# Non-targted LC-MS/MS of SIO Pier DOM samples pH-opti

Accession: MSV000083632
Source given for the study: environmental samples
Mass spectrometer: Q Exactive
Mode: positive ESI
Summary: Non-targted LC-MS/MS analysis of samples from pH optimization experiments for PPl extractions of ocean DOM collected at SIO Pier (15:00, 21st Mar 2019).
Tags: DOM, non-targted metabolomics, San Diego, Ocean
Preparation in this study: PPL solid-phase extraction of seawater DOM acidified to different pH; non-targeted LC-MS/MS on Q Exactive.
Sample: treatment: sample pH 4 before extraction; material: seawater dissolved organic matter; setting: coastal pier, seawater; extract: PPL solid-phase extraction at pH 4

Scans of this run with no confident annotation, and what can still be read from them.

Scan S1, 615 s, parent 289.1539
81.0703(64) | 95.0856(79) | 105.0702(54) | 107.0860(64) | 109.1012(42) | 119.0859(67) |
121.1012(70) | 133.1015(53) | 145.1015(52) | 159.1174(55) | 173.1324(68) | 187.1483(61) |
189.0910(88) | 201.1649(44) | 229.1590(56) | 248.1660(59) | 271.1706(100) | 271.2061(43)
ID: Fragments with one fitting formula: 173.1324 C13H17+, 145.1015 C11H13+, 133.1015 C10H13+, 121.1012 C9H13+, 109.1012 C8H13+, 105.0702 C8H9+, 95.0856 C7H11+.

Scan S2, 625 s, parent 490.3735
86.0965(4) C5H12N+ | 104.1069(85) C5H14NO+ | 131.1611(1) | 132.1019(19) C6H14NO2+ | 146.9817(1) | 176.0219(1) |
178.1073(6) C7H16NO4+ | 421.1310(1) | 422.2362(9) | 449.1548(1) | 490.3736(100) C26H52NO7+ precursor
ID: Likely LDGCC 16:0, CCCCCCCCCCCCCCCC(=O)OCC(O)COC(OCC[N+](C)(C)C)C(=O)[O-] or a close isomer (C26H51NO7, [M+H]+). Estimated probability 0.83.
Structure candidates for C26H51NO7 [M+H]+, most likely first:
  LDGCC 16:0, CCCCCCCCCCCCCCCC(=O)OCC(O)COC(OCC[N+](C)(C)C)C(=O)[O-]: 0.83
  none of these: 0.17

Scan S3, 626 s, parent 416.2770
83.0856(24) C6H11+ | 91.8640(1) | 95.0861(1) | 98.9841(8) H4O4P+ | 101.0961(27) C6H13O+ from *CCOCCCC | 125.0002(3) |
142.1230(3) | 143.0103(12) C2H8O5P+ | 155.1069(2) | 173.1183(2) | 178.1084(1) | 199.0728(100) C6H16O5P+ |
225.0891(3) | 243.0993(3) | 299.1617(83) C12H28O6P+ from *OP(=O)(OCCOCCCC)OCCOCCCC | 399.2503(56) C18H40O7P+ (NH3 lost)
ID: Likely Tri(butoxyethyl)phosphate, CCCCOCCOP(=O)(OCCOCCCC)OCCOCCCC (C18H39O7P, [M+NH4]+). Class: Organic phosphoric acids and derivatives. Estimated probability 0.80.
Structure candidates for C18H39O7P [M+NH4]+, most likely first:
  Tri(butoxyethyl)phosphate, CCCCOCCOP(=O)(OCCOCCCC)OCCOCCCC: 0.80
  tris[2-(2-methylpropoxy)ethyl] phosphate, CC(C)COCCOP(=O)(OCCOCC(C)C)OCCOCC(C)C: 0.08
  none of these: 0.12

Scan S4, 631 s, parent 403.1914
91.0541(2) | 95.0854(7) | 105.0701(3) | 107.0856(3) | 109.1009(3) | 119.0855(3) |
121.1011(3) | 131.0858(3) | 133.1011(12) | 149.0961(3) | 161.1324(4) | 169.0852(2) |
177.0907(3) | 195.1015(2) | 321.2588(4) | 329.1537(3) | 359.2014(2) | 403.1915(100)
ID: Neutral losses: CO2 to 359.2014. Fragments with one fitting formula: 161.1324 C12H17+, 149.0961 C10H13O+, 133.1011 C10H13+, 131.0858 C10H11+, 121.1011 C9H13+, 119.0855 C9H11+, 109.1009 C8H13+, 107.0856 C8H11+, 105.0701 C8H9+, 95.0854 C7H11+, 91.0541 C7H7+. Often a marker: 91.0541 (benzyl or tropylium); isomers are possible.

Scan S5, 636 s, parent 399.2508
83.0856(10) C6H11+ | 85.1013(14) C6H13+ | 89.0597(100) C4H9O2+ | 95.0856(5) C7H11+ | 97.1014(3) | 98.9842(5) H4O4P+ |
101.0961(14) C6H13O+ from *CCOCCCC | 107.0703(7) C4H11O3+ | 109.1012(3) | 123.1171(3) | 130.0862(5) | 133.0858(29) C6H13O3+ |
143.0108(4) C2H8O5P+ | 151.0964(78) C6H15O4+ | 199.0728(37) C6H16O5P+ | 296.2951(5) | 299.1614(16) C12H28O6P+ from *OP(=O)(OCCOCCCC)OCCOCCCC | 319.2846(25) C18H39O4+ (HPO3 lost)
ID: Likely Tri(butoxyethyl)phosphate, CCCCOCCOP(=O)(OCCOCCCC)OCCOCCCC (C18H39O7P, [M+H]+). This scan alone may not settle the call. Estimated probability 0.88.
Structure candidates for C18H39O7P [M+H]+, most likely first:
  Tri(butoxyethyl)phosphate, CCCCOCCOP(=O)(OCCOCCCC)OCCOCCCC: 0.88
  none of these: 0.12

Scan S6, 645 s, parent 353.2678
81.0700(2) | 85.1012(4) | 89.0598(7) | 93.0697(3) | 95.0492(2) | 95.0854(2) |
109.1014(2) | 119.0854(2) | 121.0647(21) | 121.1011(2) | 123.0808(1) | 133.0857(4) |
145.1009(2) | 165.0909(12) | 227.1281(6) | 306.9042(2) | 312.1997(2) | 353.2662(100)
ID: Fragments with one fitting formula: 165.0909 C10H13O2+, 145.1009 C11H13+, 133.0857 C6H13O3+, 123.0808 C8H11O+, 121.1011 C9H13+, 121.0647 C8H9O+, 119.0854 C9H11+, 109.1014 C8H13+, 95.0854 C7H11+, 95.0492 C6H7O+, 93.0697 C7H9+, 89.0598 C4H9O2+, 85.1012 C6H13+, 81.0700 C6H9+. Often a marker: 133.0857 (polyethylene glycol unit), 89.0598 (polyethylene glycol unit); isomers are possible.

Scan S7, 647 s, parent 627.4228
99.9508(4) | 177.9134(4) | 230.8481(4) | 293.2094(9) C16H30NaO3+ | 295.2896(4) | 325.1983(36) C16H30NaO5+ |
339.1887(6) | 357.2033(31) C20H30NaO4+ | 375.2144(65) C20H32NaO5+ | 450.3275(6) | 627.4244(100) C36H60NaO7+ precursor
ID: Tentative composition C36H60NaO7+. Estimated probability 0.82.

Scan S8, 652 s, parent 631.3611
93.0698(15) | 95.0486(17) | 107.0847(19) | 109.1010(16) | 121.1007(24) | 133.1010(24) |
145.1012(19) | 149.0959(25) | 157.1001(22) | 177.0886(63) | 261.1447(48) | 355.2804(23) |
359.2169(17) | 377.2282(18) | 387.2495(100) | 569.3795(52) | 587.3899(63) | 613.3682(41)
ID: Fragments with one fitting formula: 149.0959 C10H13O+, 145.1012 C11H13+, 133.1010 C10H13+, 121.1007 C9H13+, 109.1010 C8H13+, 95.0486 C6H7O+, 93.0698 C7H9+.

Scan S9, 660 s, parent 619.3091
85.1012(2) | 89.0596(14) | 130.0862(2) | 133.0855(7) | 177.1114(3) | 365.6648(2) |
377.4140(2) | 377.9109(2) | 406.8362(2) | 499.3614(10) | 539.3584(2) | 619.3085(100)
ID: Fragments with one fitting formula: 133.0855 C6H13O3+, 130.0862 C6H12NO2+, 89.0596 C4H9O2+, 85.1012 C6H13+. Often a marker: 133.0855 (polyethylene glycol unit), 89.0596 (polyethylene glycol unit); isomers are possible.

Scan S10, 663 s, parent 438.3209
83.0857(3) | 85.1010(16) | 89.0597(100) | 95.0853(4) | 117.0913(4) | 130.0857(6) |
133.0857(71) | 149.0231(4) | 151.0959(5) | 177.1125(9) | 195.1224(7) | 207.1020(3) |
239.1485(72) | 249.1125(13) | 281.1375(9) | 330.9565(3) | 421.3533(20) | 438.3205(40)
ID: Fragments with one fitting formula: 133.0857 C6H13O3+, 130.0857 C6H12NO2+, 89.0597 C4H9O2+, 85.1010 C6H13+. Often a marker: 133.0857 (polyethylene glycol unit), 89.0597 (polyethylene glycol unit); isomers are possible.

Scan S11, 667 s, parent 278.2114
81.0699(2) | 95.0857(2) | 103.1347(1) | 151.0623(18) C8H9NO2+• | 166.0862(62) C9H12NO2+ from *OC(=O)c1ccc(N(C)C)cc1 | 237.2210(23) |
278.2111(100) C17H28NO2+ precursor
ID: Likely 2-Ethylhexyl 4-(dimethylamino)benzoate, CCCCC(CC)COC(=O)c1ccc(N(C)C)cc1 (C17H27NO2, [M+H]+). Class: Benzene and substituted derivatives. Estimated probability 0.75.
Structure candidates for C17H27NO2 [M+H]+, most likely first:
  2-Ethylhexyl 4-(dimethylamino)benzoate, CCCCC(CC)COC(=O)c1ccc(N(C)C)cc1: 0.75
  octyl 4-(dimethylamino)benzoate, CCCCCCCCOC(=O)c1ccc(N(C)C)cc1: 0.09
  none of these: 0.16

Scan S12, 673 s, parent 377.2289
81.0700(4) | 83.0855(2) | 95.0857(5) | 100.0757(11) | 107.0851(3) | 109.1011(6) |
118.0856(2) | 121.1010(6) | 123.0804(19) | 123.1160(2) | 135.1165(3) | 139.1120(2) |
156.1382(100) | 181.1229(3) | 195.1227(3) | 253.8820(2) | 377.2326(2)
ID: Fragments with one fitting formula: 156.1382 C9H18NO+, 123.0804 C8H11O+, 121.1010 C9H13+, 109.1011 C8H13+, 100.0757 C5H10NO+. Ranked ion formulas (unconfirmed): C17H33N2O7+, score 0.34.

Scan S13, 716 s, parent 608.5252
89.0363(1) | 111.0439(2) | 149.0963(2) | 153.0545(4) C8H9O3+ | 177.0913(2) | 181.0499(5) C9H9O4+ |
191.1063(5) C12H15O2+ | 209.1170(73) C12H17O3+ | 219.1018(2) | 237.1120(100) C13H17O4+ | 254.0037(1) | 255.1248(2) |
265.1797(2) | 293.1745(30) C17H25O4+ | 507.4025(11) C31H55O5+ | 550.1024(1) | 563.4665(11) C35H63O5+ (C2H7N lost) | 573.9581(1)
ID: Tentative composition C37H70NO5+. Estimated probability 0.59.

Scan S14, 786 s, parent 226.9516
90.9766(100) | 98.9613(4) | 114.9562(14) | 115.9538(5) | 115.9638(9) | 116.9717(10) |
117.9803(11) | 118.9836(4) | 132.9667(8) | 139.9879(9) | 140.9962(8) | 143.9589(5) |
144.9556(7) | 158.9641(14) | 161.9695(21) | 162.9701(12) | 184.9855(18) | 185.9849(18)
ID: Likely inorganic or metal-containing ion. Estimated probability 0.80.

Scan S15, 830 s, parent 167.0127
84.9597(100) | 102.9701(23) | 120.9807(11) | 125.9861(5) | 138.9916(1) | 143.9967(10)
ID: Likely inorganic or metal-containing ion. Estimated probability 0.80.
